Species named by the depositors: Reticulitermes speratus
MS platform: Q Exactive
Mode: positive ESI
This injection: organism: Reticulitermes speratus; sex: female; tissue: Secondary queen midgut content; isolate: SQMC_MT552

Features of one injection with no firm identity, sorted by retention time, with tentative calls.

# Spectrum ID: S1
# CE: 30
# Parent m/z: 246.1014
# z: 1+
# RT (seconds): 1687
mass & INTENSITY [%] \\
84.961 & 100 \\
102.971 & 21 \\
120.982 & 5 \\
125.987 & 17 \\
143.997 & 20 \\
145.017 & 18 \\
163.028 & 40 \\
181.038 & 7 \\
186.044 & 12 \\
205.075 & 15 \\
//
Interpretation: Likely calcium adduct ion: CaC9H20NO4+.

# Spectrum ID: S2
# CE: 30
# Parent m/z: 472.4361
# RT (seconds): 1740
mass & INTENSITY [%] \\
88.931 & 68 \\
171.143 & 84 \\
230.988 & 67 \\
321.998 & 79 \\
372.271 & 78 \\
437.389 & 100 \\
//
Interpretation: Best ion formula, uncertain: C28H58NO4+. Much of the strong signal is not assigned to this ion.

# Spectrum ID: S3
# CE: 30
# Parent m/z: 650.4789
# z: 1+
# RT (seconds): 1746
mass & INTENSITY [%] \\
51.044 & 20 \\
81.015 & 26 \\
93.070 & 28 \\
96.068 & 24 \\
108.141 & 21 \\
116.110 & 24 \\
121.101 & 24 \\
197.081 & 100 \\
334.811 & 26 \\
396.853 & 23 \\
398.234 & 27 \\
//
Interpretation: Ranked ion formulas (unconfirmed): C41H64NO5+ (43% of fragment height).

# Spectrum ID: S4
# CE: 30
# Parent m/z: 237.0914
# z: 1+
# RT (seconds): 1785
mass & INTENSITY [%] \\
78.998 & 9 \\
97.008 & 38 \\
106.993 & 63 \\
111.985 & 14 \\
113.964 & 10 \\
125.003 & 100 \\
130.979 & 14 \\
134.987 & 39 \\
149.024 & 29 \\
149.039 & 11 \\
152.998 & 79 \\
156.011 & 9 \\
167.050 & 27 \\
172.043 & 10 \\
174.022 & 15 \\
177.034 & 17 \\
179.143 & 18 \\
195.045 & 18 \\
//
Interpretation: No confident match or formula. The spectrum may be mixed.

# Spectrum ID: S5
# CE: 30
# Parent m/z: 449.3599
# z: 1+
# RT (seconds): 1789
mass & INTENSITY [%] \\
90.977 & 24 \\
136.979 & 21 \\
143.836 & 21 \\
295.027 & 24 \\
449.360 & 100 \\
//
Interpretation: The ion is C26H50NaO4+. This ion alone may not settle the call.

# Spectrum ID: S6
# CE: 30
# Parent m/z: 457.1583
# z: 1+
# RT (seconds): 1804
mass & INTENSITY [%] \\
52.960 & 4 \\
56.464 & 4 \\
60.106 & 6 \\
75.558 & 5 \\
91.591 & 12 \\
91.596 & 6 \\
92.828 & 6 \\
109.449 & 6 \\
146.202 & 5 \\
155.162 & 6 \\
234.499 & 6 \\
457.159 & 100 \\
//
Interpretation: The ion is C21H26N2NaO8+. This ion alone may not settle the call.

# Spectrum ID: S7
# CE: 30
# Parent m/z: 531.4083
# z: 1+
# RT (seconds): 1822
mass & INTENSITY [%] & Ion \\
57.071 & 25 & C4H9+ \\
69.071 & 9 & C5H9+ \\
71.086 & 24 & C5H11+ \\
73.025 & 4 &  \\
73.029 & 25 & C3H5O2+ \\
77.006 & 7 & C2H5OS+ \\
85.102 & 25 & C6H13+ \\
105.001 & 100 & C3H5O2S+ \\
123.012 & 7 & C3H7O3S+ \\
129.037 & 5 & C6H9OS+ \\
147.048 & 10 & C6H11O2S+ \\
165.058 & 5 & C6H13O3S+ \\
165.131 & 5 &  \\
475.322 & 6 &  \\
//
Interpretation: [M+H]+ of C30H58O5S; probably CCCCCCCCCCCCOC(=O)CCSCCC(=O)OCCCCCCC(O)CCCCC or a near isomer. Class: Carboxylic acids and derivatives.
Ranked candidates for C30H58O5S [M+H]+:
Didodecyl 3,3'-sulphinylbispropionate, CCCCCCCCCCCCOC(=O)CC[S+]([O-])CCC(=O)OCCCCCCCCCCCC, p=30%
CCCCCCCCCCCCOC(=O)CCSCCC(=O)OCCCCCCC(O)CCCCC, p=5%
CCCCCCCCCCCCOC(=O)CCSCC(O)C(=O)OCCCCCCCCCCCC, p=4%
CC(C)CCCCCCCCCOC(=O)CC[S+]([O-])CCC(=O)OCCCCCCCCCC(C)C (in silico), p=3%
CCCCCCCCCCCCOC(=O)CCSCCC(=O)OCCCCCCCCCCCCO (in silico), p=3%
none of these, p=55%

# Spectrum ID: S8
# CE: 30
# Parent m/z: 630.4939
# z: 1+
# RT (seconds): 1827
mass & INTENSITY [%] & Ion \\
57.071 & 100 & C4H9+ \\
83.050 & 13 & C5H7O+ \\
85.102 & 22 & C6H13+ \\
95.086 & 35 & C7H11+ \\
113.097 & 19 & C7H13O+ \\
127.112 & 15 & C8H15O+ \\
139.956 & 12 &  \\
159.912 & 15 &  \\
233.834 & 12 &  \\
283.863 & 12 &  \\
469.353 & 60 & C27H49O6+ \\
470.356 & 18 &  \\
483.368 & 50 &  \\
536.554 & 14 &  \\
554.982 & 17 &  \\
//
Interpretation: Tentatively [2,2-bis(heptanoyloxymethyl)-3-octanoyloxypropyl] octanoate, CCCCCCCC(=O)OCC(COC(=O)CCCCCC)(COC(=O)CCCCCC)COC(=O)CCCCCCC (C35H64O8, [M+NH4]+).
Ranked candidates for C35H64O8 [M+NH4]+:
[2,2-bis(heptanoyloxymethyl)-3-octanoyloxypropyl] octanoate, CCCCCCCC(=O)OCC(COC(=O)CCCCCC)(COC(=O)CCCCCC)COC(=O)CCCCCCC, p=55%
none of these, p=45%

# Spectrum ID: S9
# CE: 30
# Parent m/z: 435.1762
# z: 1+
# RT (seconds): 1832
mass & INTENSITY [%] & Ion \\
57.034 & 26 & C3H5O+ \\
75.045 & 55 & C3H7O2+ \\
90.977 & 17 &  \\
93.056 & 100 & C3H9O3+ \\
106.066 & 24 & C7H8N+ \\
132.045 & 72 & C8H6NO+ \\
150.056 & 22 &  \\
220.081 & 16 &  \\
225.100 & 21 & C11H15NO4+• \\
269.092 & 16 & C15H13N2O3+ \\
350.299 & 18 &  \\
//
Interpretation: Best ion formula, uncertain: C21H27N2O8+.
Ranked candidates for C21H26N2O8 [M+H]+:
O=C(Nc1ccc(Cc2ccc(NC(=O)OCC(O)CO)cc2)cc1)OCC(O)CO (in silico), p=18%
none of these, p=82%

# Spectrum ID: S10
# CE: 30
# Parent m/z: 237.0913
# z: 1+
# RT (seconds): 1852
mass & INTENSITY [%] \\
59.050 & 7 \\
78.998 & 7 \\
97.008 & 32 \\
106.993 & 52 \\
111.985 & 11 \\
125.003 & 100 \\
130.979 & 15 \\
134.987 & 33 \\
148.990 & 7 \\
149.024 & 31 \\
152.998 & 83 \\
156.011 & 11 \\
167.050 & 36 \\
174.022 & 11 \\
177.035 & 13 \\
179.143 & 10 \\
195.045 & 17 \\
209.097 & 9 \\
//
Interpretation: Not annotated. The spectrum may be mixed.

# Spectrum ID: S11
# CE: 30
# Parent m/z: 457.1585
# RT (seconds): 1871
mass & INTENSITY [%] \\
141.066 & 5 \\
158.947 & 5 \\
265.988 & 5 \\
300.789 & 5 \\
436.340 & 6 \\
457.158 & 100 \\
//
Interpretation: Best ion formula, uncertain: C21H26N2NaO8+. This ion alone may not settle the call.

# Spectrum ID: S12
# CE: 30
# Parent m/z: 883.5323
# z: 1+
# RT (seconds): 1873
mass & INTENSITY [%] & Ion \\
81.071 & 4 & C6H9+ \\
95.086 & 5 & C7H11+ \\
126.121 & 4 &  \\
151.930 & 5 &  \\
195.891 & 5 &  \\
283.019 & 100 & C6H13NaO9P+ \\
601.518 & 10 & C37H70NaO4+ \\
623.490 & 5 & C37H67O7+ \\
654.388 & 5 &  \\
699.113 & 5 &  \\
867.095 & 6 &  \\
//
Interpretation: Likely the lipid PI 36:3 (C45H81O13P, [M+Na]+).

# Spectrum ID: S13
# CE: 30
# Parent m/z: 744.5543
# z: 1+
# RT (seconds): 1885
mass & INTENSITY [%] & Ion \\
184.074 & 100 & C5H15NO4P+ \\
542.539 & 5 &  \\
//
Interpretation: Best ion formula, uncertain: C41H79NO8P+.

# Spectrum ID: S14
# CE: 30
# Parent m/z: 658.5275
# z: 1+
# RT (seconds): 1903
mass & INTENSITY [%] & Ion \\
57.071 & 100 & C4H9+ \\
77.893 & 8 &  \\
106.066 & 11 &  \\
241.732 & 9 &  \\
497.384 & 45 & C29H53O6+ \\
559.755 & 11 &  \\
//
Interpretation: Tentatively CCCCC(CC)C(=O)OCC(COC(=O)C(CC)CCCC)(COC(=O)C(CC)CCCC)COC(=O)C(CC)CCCC or a related isomer (C37H68O8, [M+NH4]+). Class: Carboxylic acids and derivatives. A better scan would help confirm this.
Ranked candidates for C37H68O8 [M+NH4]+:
CCCCC(CC)C(=O)OCC(COC(=O)C(CC)CCCC)(COC(=O)C(CC)CCCC)COC(=O)C(CC)CCCC, p=35%
CCCC(CCC)C(=O)OCC(COC(=O)C(CCC)CCC)(COC(=O)C(CCC)CCC)COC(=O)C(CCC)CCC, p=11%
CC(C)C(C(=O)OCC(COC(=O)C(C(C)C)C(C)C)(COC(=O)C(C(C)C)C(C)C)COC(=O)C(C(C)C)C(C)C)C(C)C, p=4%
[3-octanoyloxy-2,2-bis(octanoyloxymethyl)propyl] octanoate, CCCCCCCC(=O)OCC(COC(=O)CCCCCCC)(COC(=O)CCCCCCC)COC(=O)CCCCCCC, p=4%
none of these, p=46%

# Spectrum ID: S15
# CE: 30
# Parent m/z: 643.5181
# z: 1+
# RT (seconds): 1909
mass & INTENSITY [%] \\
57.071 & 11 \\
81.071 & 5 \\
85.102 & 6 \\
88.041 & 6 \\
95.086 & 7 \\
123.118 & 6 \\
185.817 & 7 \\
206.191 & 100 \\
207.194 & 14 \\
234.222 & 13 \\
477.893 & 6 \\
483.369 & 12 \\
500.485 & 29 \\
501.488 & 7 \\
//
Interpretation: Unknown.

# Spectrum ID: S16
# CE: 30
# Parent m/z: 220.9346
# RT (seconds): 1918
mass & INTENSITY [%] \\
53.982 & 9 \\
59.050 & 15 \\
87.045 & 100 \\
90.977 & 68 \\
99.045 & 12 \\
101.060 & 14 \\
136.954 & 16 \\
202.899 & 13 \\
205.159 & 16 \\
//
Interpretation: No annotation.

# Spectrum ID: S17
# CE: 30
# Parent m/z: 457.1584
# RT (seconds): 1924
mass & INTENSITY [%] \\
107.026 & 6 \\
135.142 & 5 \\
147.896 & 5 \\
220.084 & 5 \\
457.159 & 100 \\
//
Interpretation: Best ion formula, uncertain: C21H26N2NaO8+. This ion alone may not settle the call.

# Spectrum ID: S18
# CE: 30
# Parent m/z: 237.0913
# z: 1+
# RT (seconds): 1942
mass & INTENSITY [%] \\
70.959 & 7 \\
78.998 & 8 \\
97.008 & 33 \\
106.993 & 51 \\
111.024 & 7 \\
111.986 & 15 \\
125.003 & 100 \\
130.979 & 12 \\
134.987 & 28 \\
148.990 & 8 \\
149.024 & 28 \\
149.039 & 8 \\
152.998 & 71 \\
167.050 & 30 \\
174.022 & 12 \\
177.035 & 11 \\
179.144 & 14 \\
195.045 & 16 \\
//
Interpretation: No confident match or formula. The spectrum may be mixed.

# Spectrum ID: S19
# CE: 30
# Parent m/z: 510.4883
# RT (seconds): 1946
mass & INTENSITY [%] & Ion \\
89.061 & 15 &  \\
133.086 & 14 &  \\
196.207 & 9 & C13H26N+ \\
208.206 & 100 & C14H26N+ \\
209.209 & 14 &  \\
226.216 & 10 & C14H28NO+ \\
//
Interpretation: Likely the lipid Cer 32:1;O2 (C32H63NO3, [M+H]+).

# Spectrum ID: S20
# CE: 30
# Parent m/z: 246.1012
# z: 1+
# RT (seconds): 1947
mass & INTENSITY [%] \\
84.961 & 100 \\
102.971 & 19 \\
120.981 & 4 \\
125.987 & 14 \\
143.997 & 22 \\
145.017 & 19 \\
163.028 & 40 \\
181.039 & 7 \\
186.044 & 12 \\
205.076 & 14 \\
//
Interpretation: Likely calcium adduct ion: CaC9H20NO4+.

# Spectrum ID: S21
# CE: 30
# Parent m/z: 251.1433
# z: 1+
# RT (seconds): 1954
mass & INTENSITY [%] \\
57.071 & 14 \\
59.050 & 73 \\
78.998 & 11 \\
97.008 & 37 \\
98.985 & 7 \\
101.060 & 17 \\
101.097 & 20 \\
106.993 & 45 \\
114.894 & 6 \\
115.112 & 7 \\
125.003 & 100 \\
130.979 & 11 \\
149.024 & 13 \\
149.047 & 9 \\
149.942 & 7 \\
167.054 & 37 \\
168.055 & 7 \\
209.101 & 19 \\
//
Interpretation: Not annotated. The spectrum may be mixed.

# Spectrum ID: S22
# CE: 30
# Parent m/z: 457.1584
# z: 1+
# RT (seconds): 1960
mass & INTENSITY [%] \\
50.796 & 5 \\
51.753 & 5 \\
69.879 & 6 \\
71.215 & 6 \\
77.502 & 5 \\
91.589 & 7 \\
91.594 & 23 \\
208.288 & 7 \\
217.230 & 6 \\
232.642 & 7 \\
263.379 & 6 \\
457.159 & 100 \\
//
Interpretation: Best ion formula, uncertain: C21H26N2NaO8+. This ion alone may not settle the call.

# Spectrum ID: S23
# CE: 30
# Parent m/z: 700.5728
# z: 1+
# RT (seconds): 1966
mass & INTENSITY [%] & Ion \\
96.130 & 7 &  \\
224.238 & 11 & C15H30N+ \\
236.238 & 100 & C16H30N+ \\
237.241 & 17 &  \\
254.249 & 7 & C16H32NO+ \\
472.074 & 8 &  \\
562.515 & 9 &  \\
//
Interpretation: Tentatively the lipid HexCer 34:1;O2 (C40H77NO8, [M+H]+).

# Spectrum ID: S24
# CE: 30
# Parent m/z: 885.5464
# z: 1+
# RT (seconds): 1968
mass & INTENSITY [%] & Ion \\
135.116 & 4 &  \\
283.019 & 100 & C6H13NaO9P+ \\
330.823 & 5 &  \\
453.182 & 4 &  \\
603.537 & 6 & C39H71O4+ \\
762.528 & 4 &  \\
766.092 & 4 &  \\
//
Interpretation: Best ion formula, uncertain: C45H83NaO13P+.

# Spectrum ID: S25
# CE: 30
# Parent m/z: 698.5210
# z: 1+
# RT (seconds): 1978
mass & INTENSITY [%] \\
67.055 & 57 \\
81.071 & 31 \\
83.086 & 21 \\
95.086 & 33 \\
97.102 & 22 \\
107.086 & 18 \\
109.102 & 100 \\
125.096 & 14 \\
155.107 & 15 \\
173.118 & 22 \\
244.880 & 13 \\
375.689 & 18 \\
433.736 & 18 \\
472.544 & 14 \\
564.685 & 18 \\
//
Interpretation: Not annotated.
